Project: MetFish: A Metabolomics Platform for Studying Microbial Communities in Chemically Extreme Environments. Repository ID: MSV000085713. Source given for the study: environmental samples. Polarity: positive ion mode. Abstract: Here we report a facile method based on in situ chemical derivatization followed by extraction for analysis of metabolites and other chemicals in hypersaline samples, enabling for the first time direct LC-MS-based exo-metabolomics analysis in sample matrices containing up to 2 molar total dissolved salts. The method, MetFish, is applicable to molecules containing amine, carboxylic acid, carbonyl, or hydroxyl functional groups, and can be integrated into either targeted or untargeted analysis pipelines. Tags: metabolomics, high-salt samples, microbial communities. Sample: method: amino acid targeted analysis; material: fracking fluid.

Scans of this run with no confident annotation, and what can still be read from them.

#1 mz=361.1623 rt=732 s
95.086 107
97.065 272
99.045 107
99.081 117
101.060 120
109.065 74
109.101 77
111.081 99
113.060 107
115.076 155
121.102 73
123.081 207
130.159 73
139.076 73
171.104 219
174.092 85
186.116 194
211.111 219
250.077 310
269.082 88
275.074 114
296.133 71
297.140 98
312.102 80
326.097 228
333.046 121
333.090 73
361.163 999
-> Tentative composition C15H30KO7+. Another ion of the same compound would help confirm this.
Peak formulas, by exact mass: 95.086 = C7H11+ | 97.065 = C6H9O+ | 99.045 = C5H7O2+ | 99.081 = C6H11O+ | 101.060 = C5H9O2+ | 109.065 = C7H9O+ | 109.101 = C8H13+ | 111.081 = C7H11O+ | 113.060 = C6H9O2+ | 115.076 = C6H11O2+ | 121.102 = C9H13+ | 123.081 = C8H11O+ | 139.076 = C8H11O2+ | 211.111 = C10H20KO2+ | 361.163 = C15H30KO7+ precursor

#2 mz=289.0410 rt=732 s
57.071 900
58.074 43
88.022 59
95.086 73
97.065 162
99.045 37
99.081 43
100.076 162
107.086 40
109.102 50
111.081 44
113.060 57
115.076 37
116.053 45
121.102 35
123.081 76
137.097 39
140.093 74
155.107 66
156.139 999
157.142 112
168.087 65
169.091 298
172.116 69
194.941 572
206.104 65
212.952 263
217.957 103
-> Small ions: 57.071 C4H9+. No formula scored well. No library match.

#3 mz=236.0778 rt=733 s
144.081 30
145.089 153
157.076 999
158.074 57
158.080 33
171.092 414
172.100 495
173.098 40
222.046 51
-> Tentative composition C9H18NO2S2+. Another ion of the same compound would help confirm this.

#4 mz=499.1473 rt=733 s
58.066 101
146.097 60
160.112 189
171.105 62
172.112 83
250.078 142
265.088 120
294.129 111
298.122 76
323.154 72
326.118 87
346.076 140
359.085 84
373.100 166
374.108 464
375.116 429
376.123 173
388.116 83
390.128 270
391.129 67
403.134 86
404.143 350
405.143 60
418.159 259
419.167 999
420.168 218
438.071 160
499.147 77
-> Tentative composition C24H27N4O4S2+. Another ion of the same compound would help confirm this.
Peak formulas, by exact mass: 58.066 = C3H8N+ | 146.097 = C10H12N+ | 160.112 = C11H14N+ | 172.112 = C12H14N+ | 250.078 = C12H14N2O2S+• | 265.088 = C17H13O3+ | 346.076 = C15H14N4O4S+• | 359.085 = C13H19N4O4S2+ | 373.100 = C14H21N4O4S2+ | 374.108 = C14H22N4O4S2+• | 376.123 = C17H20N4O4S+• | 388.116 = C19H22N3O2S2+ | 390.128 = C22H20N3O2S+ | 418.159 = C24H24N3O2S+ (loss of H3NO2S) | 419.167 = C24H25N3O2S+• | 438.071 = C22H18N2O4S2+• | 499.147 = C24H27N4O4S2+ precursor

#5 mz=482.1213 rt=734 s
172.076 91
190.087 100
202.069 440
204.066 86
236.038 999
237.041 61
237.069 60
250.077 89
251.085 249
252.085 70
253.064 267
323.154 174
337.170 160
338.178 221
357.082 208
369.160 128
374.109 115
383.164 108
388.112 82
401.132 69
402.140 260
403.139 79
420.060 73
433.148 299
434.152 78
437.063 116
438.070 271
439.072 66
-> C24H24N3O4S2+; most likely C24H23N3O4S2 as [M+H]+. No structure assigned.
Peak formulas, by exact mass: 172.076 = C11H10NO+ | 190.087 = C11H12NO2+ | 202.069 = C12H12NS+ | 204.066 = C11H10NO3+ | 251.085 = C12H15N2O2S+ | 323.154 = C20H21NO3+• | 337.170 = C21H23NO3+• | 357.082 = C14H19N3O4S2+• | 369.160 = C24H21N2O2+ | 374.109 = C22H18N2O2S+• | 383.164 = C24H21N3O2+• | 388.112 = C22H18N3O2S+ (loss of C2H6O2S) | 401.132 = C24H21N2O2S+ (loss of H3NO2S) | 402.140 = C24H22N2O2S+• | 433.148 = C24H23N3O3S+• | 437.063 = C22H17N2O4S2+ (loss of C2H7N)

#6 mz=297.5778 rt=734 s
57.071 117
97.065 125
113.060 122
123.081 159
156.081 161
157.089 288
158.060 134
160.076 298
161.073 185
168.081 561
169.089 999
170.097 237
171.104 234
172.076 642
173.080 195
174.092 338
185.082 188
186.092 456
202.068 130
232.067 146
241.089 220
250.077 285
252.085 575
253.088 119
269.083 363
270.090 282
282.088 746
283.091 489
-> Small ions: 97.065 C6H9O+, 57.071 C4H9+. No formula scored well. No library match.

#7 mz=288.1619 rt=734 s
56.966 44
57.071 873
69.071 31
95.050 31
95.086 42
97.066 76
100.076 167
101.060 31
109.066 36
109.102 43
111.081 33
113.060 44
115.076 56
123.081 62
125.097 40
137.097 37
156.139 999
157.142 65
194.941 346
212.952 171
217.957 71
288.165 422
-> Small ions: 123.081 C8H11O+, 115.076 C6H11O2+, 100.076 C5H10NO+, 97.066 C6H9O+, 57.071 C4H9+. No formula scored well. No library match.

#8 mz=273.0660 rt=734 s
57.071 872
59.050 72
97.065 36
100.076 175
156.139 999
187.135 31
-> Small ions: 100.076 C5H10NO+, 59.050 C3H7O+, 57.071 C4H9+. No formula scored well. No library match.

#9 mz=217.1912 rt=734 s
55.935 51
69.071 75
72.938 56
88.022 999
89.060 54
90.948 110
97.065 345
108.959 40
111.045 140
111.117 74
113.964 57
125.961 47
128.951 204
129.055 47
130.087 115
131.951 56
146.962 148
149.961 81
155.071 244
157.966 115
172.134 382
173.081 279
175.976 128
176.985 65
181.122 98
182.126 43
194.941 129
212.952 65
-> Neutral losses: C2H7N to 172.134. Small ions: 111.117 C8H15+, 89.060 C4H9O2+, 69.071 C5H9+. No formula scored well. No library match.

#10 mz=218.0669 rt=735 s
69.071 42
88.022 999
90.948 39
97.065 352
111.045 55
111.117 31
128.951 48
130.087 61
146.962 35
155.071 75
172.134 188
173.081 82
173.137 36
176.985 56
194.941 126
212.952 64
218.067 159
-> C9H16NOS2+; most likely C9H15NOS2 as [M+H]+. No structure assigned.
Peak formulas, by exact mass: 69.071 = C5H9+ | 88.022 = C3H6NS+ | 97.065 = C6H9O+ | 218.067 = C9H16NOS2+ precursor

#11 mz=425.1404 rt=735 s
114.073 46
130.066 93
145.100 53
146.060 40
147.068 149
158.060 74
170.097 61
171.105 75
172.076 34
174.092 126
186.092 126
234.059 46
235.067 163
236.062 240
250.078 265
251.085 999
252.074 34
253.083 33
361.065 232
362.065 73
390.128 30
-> Small ions: 130.066 C9H8N+. No formula scored well. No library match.

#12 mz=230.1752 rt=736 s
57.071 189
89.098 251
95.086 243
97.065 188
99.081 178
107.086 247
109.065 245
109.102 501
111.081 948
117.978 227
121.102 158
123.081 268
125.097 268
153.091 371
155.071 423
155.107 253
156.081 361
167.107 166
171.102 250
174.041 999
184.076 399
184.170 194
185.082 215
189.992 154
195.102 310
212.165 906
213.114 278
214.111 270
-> Neutral losses: H2O to 212.165, CH2O2 to 184.170. Small ions: 125.097 C8H13O+, 111.081 C7H11O+, 109.102 C8H13+, 99.081 C6H11O+, 97.065 C6H9O+, 95.086 C7H11+, 57.071 C4H9+. No formula scored well. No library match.

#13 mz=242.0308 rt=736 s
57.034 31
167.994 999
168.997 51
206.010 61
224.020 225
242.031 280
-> [M+H]+ of C10H11NO2S2; best candidate, uncertain: 3-(1,3-benzothiazol-2-ylsulfanyl)propane-1,2-diol, OCC(O)CSc1nc2ccccc2s1. Likely class: Benzothiazoles.
Peak formulas, by exact mass: 167.994 = C7H6NS2+ (loss of C3H6O2) | 206.010 = C10H8NS2+ (loss of 2 H2O) | 224.020 = C10H10NOS2+ (loss of H2O) | 242.031 = C10H12NO2S2+ precursor
Chance of each structure for C10H11NO2S2 [M+H]+: 3-(1,3-benzothiazol-2-ylsulfanyl)propane-1,2-diol, OCC(O)CSc1nc2ccccc2s1, p=0.69 | other, p=0.31

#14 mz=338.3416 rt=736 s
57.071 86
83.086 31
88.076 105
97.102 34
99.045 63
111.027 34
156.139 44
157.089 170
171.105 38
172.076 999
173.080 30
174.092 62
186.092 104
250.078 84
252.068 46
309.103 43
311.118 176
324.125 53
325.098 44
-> Tentative formulas, best first: C22H44NO+ (score 0.65, explains 56%). The first would be C22H43NO as [M+H]+. If C22H44NO+: peaks explained: 156.139 C9H18NO+, 88.076 C4H10NO+, 57.071 C4H9+. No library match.

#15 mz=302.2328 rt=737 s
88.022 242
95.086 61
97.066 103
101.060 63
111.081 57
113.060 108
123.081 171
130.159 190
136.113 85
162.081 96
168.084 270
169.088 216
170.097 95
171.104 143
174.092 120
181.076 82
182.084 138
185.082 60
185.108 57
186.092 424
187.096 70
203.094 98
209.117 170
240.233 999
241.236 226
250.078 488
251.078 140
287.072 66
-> Tentative composition C16H32NO4+. Much of the strong signal is not assigned to this ion.
